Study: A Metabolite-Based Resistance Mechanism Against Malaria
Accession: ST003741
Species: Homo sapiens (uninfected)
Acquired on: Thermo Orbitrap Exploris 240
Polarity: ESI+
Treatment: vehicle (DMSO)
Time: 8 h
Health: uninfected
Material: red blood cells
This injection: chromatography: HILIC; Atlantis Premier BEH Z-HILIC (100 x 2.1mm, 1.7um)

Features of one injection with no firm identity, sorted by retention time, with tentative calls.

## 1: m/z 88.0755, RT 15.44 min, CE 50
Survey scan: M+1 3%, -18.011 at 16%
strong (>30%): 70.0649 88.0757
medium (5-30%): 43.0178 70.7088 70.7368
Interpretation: Likely formula C4H9NO ([M+H]+, ion C4H10NO+).
Peaks: 43.0178 C2H3O+ (loss of C2H7N); 70.0649 C4H8N+ (loss of H2O); 88.0757 precursor
Chance of each structure for C4H9NO [M+H]+: Dimethylacetamide, CC(=O)N(C)C: 0.24; 3-aminobutan-2-one, CC(=O)C(C)N: 0.07; pyrrolidin-3-ol, OC1CCNC1: 0.04; 2-(1-Aziridinyl)ethanol, OCCN1CC1: 0.03; something else: 0.62

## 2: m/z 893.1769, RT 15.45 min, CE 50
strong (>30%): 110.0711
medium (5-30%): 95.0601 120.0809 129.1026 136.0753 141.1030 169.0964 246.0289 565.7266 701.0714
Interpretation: Not annotated. The spectrum may be mixed.

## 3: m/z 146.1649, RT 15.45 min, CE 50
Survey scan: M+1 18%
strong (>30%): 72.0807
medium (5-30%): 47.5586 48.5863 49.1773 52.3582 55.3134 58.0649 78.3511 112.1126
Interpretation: [M+H]+ of C7H19N3; probably spermidine, NCCCCNCCCN or a near isomer. Likely class: Organonitrogen compounds.
Peaks: 58.0649 C3H8N+ (loss of C4H12N2); 72.0807 C4H10N+ (loss of C3H10N2)
Chance of each structure for C7H19N3 [M+H]+: spermidine, NCCCCNCCCN: 0.45; something else: 0.55

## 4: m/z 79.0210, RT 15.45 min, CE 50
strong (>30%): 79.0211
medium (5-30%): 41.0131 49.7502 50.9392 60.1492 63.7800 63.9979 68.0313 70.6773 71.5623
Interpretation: Best ion formula, uncertain: C2H7OS+. Much of the strong signal is not assigned to this ion.

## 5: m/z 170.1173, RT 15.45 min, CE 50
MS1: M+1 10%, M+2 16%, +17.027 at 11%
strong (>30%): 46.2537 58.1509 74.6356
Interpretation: Composition C9H16NO2+; not identified further. A better scan would help confirm this. Much of the strong signal is not assigned to this ion.

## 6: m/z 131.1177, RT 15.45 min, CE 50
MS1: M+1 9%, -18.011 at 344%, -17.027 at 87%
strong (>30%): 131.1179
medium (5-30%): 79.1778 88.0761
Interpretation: Likely formula C6H14N2O ([M+H]+, ion C6H15N2O+). A better scan would help confirm this.
Peaks: 88.0761 C4H10NO+ (loss of C2H5N); 131.1179 precursor

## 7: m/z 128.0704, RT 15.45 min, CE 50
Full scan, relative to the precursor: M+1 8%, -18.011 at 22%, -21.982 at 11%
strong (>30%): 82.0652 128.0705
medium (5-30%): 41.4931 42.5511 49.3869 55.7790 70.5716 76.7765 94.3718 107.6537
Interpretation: Composition C6H10NO2+; not identified further. A better scan would help confirm this.

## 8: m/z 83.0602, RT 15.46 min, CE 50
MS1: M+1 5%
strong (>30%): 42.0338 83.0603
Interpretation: Composition C4H7N2+; not identified further. A better scan would help confirm this.
Peaks: 42.0338 C2H4N+ (loss of C2H3N); 83.0603 precursor
